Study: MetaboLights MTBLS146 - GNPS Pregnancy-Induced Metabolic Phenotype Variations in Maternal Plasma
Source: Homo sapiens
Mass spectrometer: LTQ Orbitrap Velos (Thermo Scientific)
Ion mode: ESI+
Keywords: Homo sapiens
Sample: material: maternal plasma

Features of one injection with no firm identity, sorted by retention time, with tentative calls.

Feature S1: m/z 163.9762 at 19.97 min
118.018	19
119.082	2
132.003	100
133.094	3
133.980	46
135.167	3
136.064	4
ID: Reads as inorganic or metal-containing ion. A better scan would help confirm this.

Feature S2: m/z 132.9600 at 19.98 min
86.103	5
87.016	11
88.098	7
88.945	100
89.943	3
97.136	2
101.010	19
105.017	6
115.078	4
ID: Reads as inorganic or metal-containing ion. A better scan would help confirm this.

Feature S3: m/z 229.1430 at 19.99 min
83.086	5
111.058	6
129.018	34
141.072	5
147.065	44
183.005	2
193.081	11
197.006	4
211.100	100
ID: Ion formula probably C12H21O4+. A better scan would help confirm this. Much of the strong signal is not assigned to this ion.

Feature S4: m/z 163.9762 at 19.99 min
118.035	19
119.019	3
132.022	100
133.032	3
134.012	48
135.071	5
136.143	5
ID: Reads as inorganic or metal-containing ion. A better scan would help confirm this.

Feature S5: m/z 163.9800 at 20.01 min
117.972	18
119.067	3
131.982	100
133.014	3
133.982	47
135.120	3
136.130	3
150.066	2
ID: Reads as inorganic or metal-containing ion.

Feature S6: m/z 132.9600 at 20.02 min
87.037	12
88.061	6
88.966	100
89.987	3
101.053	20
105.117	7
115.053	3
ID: Reads as inorganic or metal-containing ion. A better scan would help confirm this.

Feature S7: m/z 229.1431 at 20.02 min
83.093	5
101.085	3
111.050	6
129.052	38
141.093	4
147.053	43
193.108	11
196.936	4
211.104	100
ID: Ion formula probably C12H21O4+. A better scan would help confirm this. Much of the strong signal is not assigned to this ion.

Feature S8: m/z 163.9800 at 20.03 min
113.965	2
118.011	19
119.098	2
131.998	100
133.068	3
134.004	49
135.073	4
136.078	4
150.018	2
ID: Reads as inorganic or metal-containing ion. A better scan would help confirm this.
